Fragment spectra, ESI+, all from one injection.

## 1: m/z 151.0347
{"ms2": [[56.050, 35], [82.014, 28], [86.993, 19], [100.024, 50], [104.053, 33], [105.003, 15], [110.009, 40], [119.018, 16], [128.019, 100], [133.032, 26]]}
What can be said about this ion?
No confident formula. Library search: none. Retention 0.3 min.

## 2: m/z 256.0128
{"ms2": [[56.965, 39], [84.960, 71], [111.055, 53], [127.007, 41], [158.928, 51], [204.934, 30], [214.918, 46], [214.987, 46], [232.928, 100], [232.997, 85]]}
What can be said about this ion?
No confident formula. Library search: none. Retention 0.4 min.

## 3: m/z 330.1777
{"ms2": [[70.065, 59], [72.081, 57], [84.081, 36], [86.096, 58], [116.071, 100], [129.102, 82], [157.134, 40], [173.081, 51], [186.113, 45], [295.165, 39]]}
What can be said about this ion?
Low-mass fragments fit 157.134 C8H17N2O+, 129.102 C6H13N2O+, 116.071 C5H10NO2+, 86.096 C5H12N+, 84.081 C5H10N+, 72.081 C4H10N+, 70.065 C4H8N+. Candidate ion formulas, none certain: C13H24N5O5+, score 0.11. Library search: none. Retention 0.5 min.

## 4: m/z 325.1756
{"ms2": [[70.065, 14, "C4H8N+"], [100.076, 67, "C5H10NO+"], [101.060, 20, "C5H9O2+"], [120.081, 38, "C8H10N+"], [160.097, 15, "C7H14NO3+"], [166.086, 26, "C9H12NO2+"], [256.905, 15], [265.155, 88, "C14H21N2O3+"], [266.159, 13], [325.175, 100, "C16H25N2O5+ (precursor)"]]}
Which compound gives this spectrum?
Best ion formula, uncertain: C16H25N2O5+. This spectrum alone may not be enough to confirm it. Confidence 0.69. Retention 0.6 min.

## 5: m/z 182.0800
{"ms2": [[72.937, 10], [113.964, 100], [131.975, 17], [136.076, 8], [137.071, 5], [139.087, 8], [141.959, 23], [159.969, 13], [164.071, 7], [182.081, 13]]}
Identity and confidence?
Low-mass fragments fit 137.071 C7H9N2O+, 136.076 C8H10NO+. No confident formula. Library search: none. Retention 0.6 min.

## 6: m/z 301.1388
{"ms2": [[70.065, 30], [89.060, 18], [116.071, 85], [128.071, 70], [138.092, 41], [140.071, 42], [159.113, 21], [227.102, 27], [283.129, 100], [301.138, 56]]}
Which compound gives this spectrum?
Losses from the precursor: H2O to 283.129. Candidate ion formulas, none certain: C13H21N2O6+, score 0.88. Top candidate: [M+H]+ of C13H20N2O6. If C13H21N2O6+: assigned ions: 283.129 C13H19N2O5+, 227.102 C10H15N2O4+, 159.113 C7H15N2O2+, 140.071 C7H10NO2+, 138.092 C8H12NO+, 128.071 C6H10NO2+, 116.071 C5H10NO2+, 89.060 C4H9O2+, 70.065 C4H8N+. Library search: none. Retention 0.6 min.

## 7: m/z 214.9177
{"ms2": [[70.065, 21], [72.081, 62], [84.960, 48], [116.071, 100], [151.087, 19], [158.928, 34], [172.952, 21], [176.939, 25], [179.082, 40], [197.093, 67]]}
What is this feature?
No confident formula. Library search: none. Retention 0.6 min.

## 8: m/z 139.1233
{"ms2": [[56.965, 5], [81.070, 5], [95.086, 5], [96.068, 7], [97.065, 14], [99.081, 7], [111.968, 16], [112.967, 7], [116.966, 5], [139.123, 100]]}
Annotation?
Low-mass fragments fit 95.086 C7H11+, 81.070 C6H9+. No confident formula. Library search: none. Retention 0.8 min.

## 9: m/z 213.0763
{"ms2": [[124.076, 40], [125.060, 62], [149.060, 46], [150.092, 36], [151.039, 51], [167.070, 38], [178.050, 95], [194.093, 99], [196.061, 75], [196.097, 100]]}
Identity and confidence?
Ion formula C10H13O5+; adduct and structure open. A better scan would help confirm this. Much of the strong signal is not assigned to this ion. Retention 1.1 min.

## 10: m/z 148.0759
{"ms2": [[84.045, 100, "C4H6NO+"], [84.081, 10], [88.039, 7], [102.055, 34], [105.034, 22, "C7H5O+"], [120.081, 7, "C8H10N+"], [130.050, 29], [130.066, 13, "C9H8N+"], [130.967, 6], [148.076, 95, "C9H10NO+ (precursor)"]]}
Annotation?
Likely formula C9H9NO ([M+H]+, ion C9H10NO+). Confidence 0.74. Retention 1.1 min.
Possible structures for C9H9NO [M+H]+ (probability): 3-methyl-2-oxindole, CC1C(O)=Nc2ccccc21 (13%) | something else (87%)

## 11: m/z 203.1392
{"ms2": [[60.045, 30, "C2H6NO+"], [86.097, 80, "C5H12N+"], [109.065, 21, "C7H9O+"], [125.060, 19, "C7H9O2+"], [128.951, 25], [130.967, 23], [132.102, 100, "C6H14NO2+"], [151.076, 39], [169.086, 59], [188.071, 20]]}
Best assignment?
Likely formula C9H18N2O3 ([M+H]+, ion C9H19N2O3+). Confidence 0.75. Retention 1.3 min.
Possible structures for C9H18N2O3 [M+H]+ (probability): Ala-Ile, CCC(C)C(NC(=O)C(C)N)C(=O)O (15%) | Ala-Leu, CC(C)CC(NC(=O)C(C)N)C(=O)O (11%) | something else (74%)

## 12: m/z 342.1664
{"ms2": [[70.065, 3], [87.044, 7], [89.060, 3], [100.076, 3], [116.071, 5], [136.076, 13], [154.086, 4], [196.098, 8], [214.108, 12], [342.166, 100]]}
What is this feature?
Low-mass fragments fit 154.086 C8H12NO2+, 136.076 C8H10NO+, 116.071 C5H10NO2+, 100.076 C5H10NO+, 89.060 C4H9O2+, 87.044 C4H7O2+, 70.065 C4H8N+. Candidate ion formulas, none certain: C15H24N3O6+, score 0.19. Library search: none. Retention 1.6 min.

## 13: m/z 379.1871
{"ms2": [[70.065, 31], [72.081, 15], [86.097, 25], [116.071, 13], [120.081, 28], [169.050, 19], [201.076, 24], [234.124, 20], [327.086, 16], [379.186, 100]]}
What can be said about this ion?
Low-mass fragments fit 169.050 C8H9O4+, 120.081 C8H10N+, 116.071 C5H10NO2+, 86.097 C5H12N+, 72.081 C4H10N+, 70.065 C4H8N+. Candidate ion formulas, none certain: C19H27N2O6+, score 0.11. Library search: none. Retention 2.4 min.

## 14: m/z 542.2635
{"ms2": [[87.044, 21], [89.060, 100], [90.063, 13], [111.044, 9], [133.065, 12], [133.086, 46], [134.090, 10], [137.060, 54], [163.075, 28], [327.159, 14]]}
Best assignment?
Low-mass fragments fit 137.060 C8H9O2+, 133.086 C6H13O3+, 111.044 C6H7O2+, 89.060 C4H9O2+, 87.044 C4H7O2+. No confident formula. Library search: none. Retention 2.9 min.

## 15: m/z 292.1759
{"ms2": [[71.049, 30, "C4H7O+"], [81.070, 100, "C6H9+"], [109.065, 71, "C7H9O+"], [127.112, 24, "C8H15O+"], [137.046, 23], [137.096, 40, "C9H13O+"], [155.107, 26, "C9H15O2+"], [179.107, 27, "C11H15O2+"], [197.118, 81, "C11H17O3+"], [257.138, 22, "C13H21O5+"]]}
Best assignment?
Best ion formula, uncertain: C13H26NO6+. Confidence 0.59. Retention 3.0 min.

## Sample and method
Species: Homo sapiens
MS platform: Q Exactive
Study design: Untargeted metabolomics of human blood plasma, serum and stool samples from a multi-site research program.
Data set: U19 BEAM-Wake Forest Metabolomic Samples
Tags: Serum, Plasma, Fecal
